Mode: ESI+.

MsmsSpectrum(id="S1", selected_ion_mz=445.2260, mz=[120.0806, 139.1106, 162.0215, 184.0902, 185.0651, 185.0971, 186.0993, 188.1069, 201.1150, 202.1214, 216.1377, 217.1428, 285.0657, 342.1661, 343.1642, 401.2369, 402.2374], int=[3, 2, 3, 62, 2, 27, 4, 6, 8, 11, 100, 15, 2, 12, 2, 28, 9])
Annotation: Losses from the precursor: CO2 to 401.2369. Ranked ion formulas (unconfirmed): C23H33N4O3S+ (85% of fragment height). RT = 3.7 min

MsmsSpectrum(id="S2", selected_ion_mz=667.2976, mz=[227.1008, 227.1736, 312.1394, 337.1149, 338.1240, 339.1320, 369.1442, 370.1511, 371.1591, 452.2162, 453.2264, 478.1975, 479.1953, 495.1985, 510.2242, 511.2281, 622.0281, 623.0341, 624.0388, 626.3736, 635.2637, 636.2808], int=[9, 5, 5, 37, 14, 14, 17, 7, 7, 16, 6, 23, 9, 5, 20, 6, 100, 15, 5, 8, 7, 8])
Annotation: Ion C34H43N4O10+, likely [M+H]+ of C34H42N4O10; structure open. Estimated probability 0.87. RT = 4.1 min.
Peak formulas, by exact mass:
- 337.1149 C14H17N4O6+
- 338.1240 C16H20NO7+
- 369.1442 C20H21N2O5+
- 370.1511 C17H24NO8+
- 371.1591 C20H23N2O5+
- 452.2162 C25H30N3O5+
- 478.1975 C26H28N3O6+
- 495.1985 C23H31N2O10+
- 510.2242 C27H32N3O7+
Candidates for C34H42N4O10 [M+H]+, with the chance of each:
- COC(=O)C1C(=O)c2c([nH]c(CC3NC(=O)C(C)=C3CCO)c2C)C1c1[nH]c(CC2NC(=O)C(C(O)CO)=C2C)c(C)c1CCC(=O)O (in silico) (16%)
- none of these (84%)

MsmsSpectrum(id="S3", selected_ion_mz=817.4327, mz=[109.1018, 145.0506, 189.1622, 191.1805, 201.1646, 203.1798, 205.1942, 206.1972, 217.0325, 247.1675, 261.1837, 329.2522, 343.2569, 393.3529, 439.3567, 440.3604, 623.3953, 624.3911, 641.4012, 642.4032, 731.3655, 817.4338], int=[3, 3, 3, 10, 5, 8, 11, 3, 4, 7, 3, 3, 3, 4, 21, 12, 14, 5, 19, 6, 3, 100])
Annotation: Likely Wedelin, CC1(C)CCC2(C(=O)OC3OC(CO)C(O)C(O)C3O)CCC3(C)C(=CCC4C5(C)CCC(OC6OC(C(=O)O)C(O)C(O)C6O)C(C)(C)C5CCC43C)C2C1 or a close isomer (C42H66O14, [M+Na]+). Estimated probability 0.82. RT = 5.5 min.
Peak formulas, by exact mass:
- 109.1018 C8H13+
- 191.1805 C14H23+
- 201.1646 C15H21+
- 203.1798 C15H23+
- 205.1942 C15H25+
- 217.0325 C6H10NaO7+
- 247.1675 C14H24NaO2+
- 393.3529 C29H45+
- 440.3604 C28H49NaO2+•
- 641.4012 C36H58NaO8+
- 817.4338 C42H66NaO14+ (precursor)
Candidates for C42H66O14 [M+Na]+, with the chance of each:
- Wedelin, CC1(C)CCC2(C(=O)OC3OC(CO)C(O)C(O)C3O)CCC3(C)C(=CCC4C5(C)CCC(OC6OC(C(=O)O)C(O)C(O)C6O)C(C)(C)C5CCC43C)C2C1 (20%)
- CC1CCC2(C(=O)OC3OC(CO)C(O)C(O)C3O)CCC3(C)C(=CCC4C5(C)CCC(OC6OC(C(=O)O)C(O)C(O)C6O)C(C)(C)C5CCC43C)C2C1C (7%)
- CC1(C(=O)OC2OC(CO)C(O)C(O)C2O)CCC2(C)CCC3(C)C(=CCC4C5(C)CCC(OC6OC(C(=O)O)C(O)C(O)C6O)C(C)(C)C5CCC43C)C2C1 (3%)
- none of these (70%)

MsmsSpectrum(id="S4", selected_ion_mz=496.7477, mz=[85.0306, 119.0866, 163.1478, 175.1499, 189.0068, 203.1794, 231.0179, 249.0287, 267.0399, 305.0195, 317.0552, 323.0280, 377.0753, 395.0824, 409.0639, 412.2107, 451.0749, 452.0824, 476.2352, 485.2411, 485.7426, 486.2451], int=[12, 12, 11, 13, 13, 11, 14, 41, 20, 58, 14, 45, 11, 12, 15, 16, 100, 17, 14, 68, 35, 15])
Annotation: Small ions: 163.1478 C12H19+. RT = 5.9 min

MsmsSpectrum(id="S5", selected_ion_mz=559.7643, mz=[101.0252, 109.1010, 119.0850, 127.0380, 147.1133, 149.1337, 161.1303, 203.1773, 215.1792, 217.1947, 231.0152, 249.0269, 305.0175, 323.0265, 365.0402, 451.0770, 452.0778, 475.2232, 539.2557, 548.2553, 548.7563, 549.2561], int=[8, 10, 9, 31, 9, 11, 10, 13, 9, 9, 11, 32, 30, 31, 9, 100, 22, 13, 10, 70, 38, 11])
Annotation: Small ions: 119.0850 C9H11+, 109.1010 C8H13+. RT = 6.2 min

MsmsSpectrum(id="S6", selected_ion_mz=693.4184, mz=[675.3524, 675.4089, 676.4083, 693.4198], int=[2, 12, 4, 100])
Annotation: Tentative composition C36H62NaO11+. Estimated probability 0.88. RT = 9.0 min.
Peak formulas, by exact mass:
- 675.4089 C36H60NaO10+
- 693.4198 C36H62NaO11+ (precursor)

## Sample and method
Source given for the study: food metagenome
Acquired on: maXis
Method: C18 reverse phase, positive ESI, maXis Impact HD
Extract: ethanol-water
Material: food
Dataset: GFOP - Food - Plate1-26;28
Tags: Food, Global FoodOmics, GFOP, Beverage
